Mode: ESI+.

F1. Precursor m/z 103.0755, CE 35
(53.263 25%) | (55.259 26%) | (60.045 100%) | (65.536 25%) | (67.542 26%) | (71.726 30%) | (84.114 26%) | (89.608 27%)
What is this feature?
Tentative composition C5H11O2+. Some main peaks are unassigned, so the spectrum may be mixed. Observed at 1360 s.

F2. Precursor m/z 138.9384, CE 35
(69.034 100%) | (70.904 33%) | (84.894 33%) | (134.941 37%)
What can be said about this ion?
Tentative composition C4HClNaS+. This scan alone may not settle the call. Some main peaks are unassigned, so the spectrum may be mixed. The spectrum may be mixed. Observed at 1360 s.

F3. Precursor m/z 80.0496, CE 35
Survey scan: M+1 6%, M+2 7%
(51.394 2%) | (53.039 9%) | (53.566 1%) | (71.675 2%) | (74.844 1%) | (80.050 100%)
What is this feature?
Mass differences fit HCN to 53.039. Ion formula C5H6N+; adduct and structure open. This scan alone may not settle the call. Observed at 1362 s.

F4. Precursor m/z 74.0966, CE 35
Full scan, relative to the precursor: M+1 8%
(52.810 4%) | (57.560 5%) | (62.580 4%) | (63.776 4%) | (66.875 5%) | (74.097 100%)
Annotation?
Tentative composition C4H12N+. This scan alone may not settle the call. Observed at 1362 s.

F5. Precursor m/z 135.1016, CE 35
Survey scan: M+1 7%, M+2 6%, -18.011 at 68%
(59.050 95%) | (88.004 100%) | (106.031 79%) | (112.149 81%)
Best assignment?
Ion C6H15O3+, likely [M+H]+ of C6H14O3; structure open. Some main peaks are unassigned, so the spectrum may be mixed. Observed at 1363 s.

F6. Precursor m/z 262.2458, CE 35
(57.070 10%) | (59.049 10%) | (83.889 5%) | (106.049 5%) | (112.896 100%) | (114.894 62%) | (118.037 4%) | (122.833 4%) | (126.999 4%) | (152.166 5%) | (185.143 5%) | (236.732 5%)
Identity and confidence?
Ion formula C15H33O3+; adduct and structure open. What was isolated is the M+1 isotope of that ion. The spectrum may be mixed. Observed at 1363 s.

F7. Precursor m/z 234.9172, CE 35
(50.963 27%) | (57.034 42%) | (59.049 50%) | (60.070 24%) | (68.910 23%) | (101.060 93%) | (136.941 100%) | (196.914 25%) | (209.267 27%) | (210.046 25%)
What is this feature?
Mass differences fit H3PO4 to 136.941. The spectrum may be mixed. Observed at 1363 s.

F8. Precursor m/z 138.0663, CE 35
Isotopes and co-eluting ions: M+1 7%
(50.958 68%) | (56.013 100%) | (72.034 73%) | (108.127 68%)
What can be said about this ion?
Ion C6H8N3O+, likely [M+H]+ of C6H7N3O; structure open. Some main peaks are unassigned, so the spectrum may be mixed. Observed at 1364 s.

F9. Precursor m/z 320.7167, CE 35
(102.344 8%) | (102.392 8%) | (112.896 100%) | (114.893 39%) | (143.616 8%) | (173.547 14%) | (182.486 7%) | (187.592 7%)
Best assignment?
Likely inorganic or metal-containing ion. This scan alone may not settle the call. Observed at 1364 s.

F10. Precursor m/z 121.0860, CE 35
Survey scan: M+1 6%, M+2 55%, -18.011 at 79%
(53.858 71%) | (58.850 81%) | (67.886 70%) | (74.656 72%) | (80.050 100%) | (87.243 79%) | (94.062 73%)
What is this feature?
Tentative composition C5H13O3+. Some main peaks are unassigned, so the spectrum may be mixed. Observed at 1364 s.

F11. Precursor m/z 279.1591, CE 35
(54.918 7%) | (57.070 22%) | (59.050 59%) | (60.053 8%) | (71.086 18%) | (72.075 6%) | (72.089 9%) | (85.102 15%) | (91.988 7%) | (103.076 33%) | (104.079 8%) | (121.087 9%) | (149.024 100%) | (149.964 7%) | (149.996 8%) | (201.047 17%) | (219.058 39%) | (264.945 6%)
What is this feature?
Ion C16H23O4+, likely [M+H]+ of C16H22O4; structure open. Class: Benzene and substituted derivatives. The spectrum may be mixed. Observed at 1364 s.
Candidates for C16H22O4 [M+H]+, with the chance of each: 5% Dibutyl phthalate, CCCCOC(=O)c1ccccc1C(=O)OCCCC | 5% Octyl hydrogen phthalate, CCCCCCCCOC(=O)c1ccccc1C(=O)O | 4% Diisobutyl phthalate, CC(C)COC(=O)c1ccccc1C(=O)OCC(C)C | 86% none of these

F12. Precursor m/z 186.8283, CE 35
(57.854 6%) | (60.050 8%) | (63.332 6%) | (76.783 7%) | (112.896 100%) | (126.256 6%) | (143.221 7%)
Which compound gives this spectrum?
Likely inorganic or metal-containing ion. This scan alone may not settle the call. Observed at 1366 s.

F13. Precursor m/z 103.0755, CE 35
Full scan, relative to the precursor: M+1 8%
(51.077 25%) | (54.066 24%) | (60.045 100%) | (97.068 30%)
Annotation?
Ion C5H11O2+, likely [M+H]+ of C5H10O2; structure open. Some main peaks are unassigned, so the spectrum may be mixed. Observed at 1366 s.

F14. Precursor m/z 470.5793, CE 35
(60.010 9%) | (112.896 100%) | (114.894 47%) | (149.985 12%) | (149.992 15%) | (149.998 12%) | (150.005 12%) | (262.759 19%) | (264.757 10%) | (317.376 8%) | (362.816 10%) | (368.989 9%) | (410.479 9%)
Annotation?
Likely inorganic or metal-containing ion. Observed at 1366 s.

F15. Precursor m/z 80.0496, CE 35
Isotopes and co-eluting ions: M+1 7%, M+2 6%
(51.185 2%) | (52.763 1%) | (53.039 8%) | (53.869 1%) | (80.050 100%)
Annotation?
Mass differences fit HCN to 53.039. Ion formula C5H6N+; adduct and structure open. This scan alone may not settle the call. Observed at 1367 s.

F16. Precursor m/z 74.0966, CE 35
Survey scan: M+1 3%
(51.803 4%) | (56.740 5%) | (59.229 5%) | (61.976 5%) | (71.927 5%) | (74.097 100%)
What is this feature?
Tentative composition C4H12N+. This scan alone may not settle the call. Observed at 1367 s.

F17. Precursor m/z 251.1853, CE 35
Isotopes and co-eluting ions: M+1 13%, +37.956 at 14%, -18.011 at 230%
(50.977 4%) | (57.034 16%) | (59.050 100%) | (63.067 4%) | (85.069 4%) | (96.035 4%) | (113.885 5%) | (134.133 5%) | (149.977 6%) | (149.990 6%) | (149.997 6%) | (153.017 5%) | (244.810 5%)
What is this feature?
Likely Tetrapropylene glycol, CC(O)COC(C)COC(C)COC(C)CO (C12H26O5, [M+H]+). Class: Organooxygen compounds. Observed at 1368 s.
Candidates for C12H26O5 [M+H]+, with the chance of each: 70% Tetrapropylene glycol, CC(O)COC(C)COC(C)COC(C)CO | 30% none of these

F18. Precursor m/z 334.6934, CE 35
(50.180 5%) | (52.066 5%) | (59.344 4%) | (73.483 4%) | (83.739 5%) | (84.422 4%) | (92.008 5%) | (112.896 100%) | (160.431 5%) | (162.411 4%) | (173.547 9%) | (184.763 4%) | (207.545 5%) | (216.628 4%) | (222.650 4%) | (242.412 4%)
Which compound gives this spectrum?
Likely inorganic or metal-containing ion. This scan alone may not settle the call. Observed at 1368 s.

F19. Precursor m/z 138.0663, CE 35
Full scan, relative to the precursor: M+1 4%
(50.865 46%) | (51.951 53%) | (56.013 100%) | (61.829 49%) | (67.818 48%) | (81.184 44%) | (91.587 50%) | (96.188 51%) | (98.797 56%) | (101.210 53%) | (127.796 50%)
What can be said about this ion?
Ion formula C6H8N3O+; adduct and structure open. This scan alone may not settle the call. Some main peaks are unassigned, so the spectrum may be mixed. Observed at 1369 s.

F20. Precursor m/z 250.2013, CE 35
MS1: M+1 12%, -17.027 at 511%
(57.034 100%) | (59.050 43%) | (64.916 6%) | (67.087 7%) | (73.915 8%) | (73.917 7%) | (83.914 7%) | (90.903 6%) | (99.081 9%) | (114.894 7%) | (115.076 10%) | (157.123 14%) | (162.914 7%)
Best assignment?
Tentative composition C12H28NO4+. Observed at 1369 s.
Candidates for C12H24O4 [M+NH4]+, with the chance of each: 31% C=CCOCC(C)OCC(C)OCC(C)O | 5% 2-[2-(2-prop-2-enoxypropoxy)propoxy]propan-1-ol, C=CCOC(C)COC(C)COC(C)CO | 64% none of these

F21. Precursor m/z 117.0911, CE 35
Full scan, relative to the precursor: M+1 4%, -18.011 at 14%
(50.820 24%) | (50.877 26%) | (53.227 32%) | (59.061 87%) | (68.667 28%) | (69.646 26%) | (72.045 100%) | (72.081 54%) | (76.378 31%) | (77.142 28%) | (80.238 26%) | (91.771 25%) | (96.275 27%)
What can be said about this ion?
Ion C6H13O2+, likely [M+H]+ of C6H12O2; structure open. Some main peaks are unassigned, so the spectrum may be mixed. Observed at 1369 s.

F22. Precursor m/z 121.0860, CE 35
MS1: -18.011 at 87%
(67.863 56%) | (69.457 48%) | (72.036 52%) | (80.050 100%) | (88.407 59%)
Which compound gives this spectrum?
Tentative composition C5H13O3+. This scan alone may not settle the call. Some main peaks are unassigned, so the spectrum may be mixed. Observed at 1369 s.

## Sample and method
Species: Vibrio cholerae
Acquired on: Thermo Fusion Orbitrap
Run details: material: bacterial cells; strain: N16961 background; method: hilic pos; sample source: Bacterial origin; factor: mutanat
Project: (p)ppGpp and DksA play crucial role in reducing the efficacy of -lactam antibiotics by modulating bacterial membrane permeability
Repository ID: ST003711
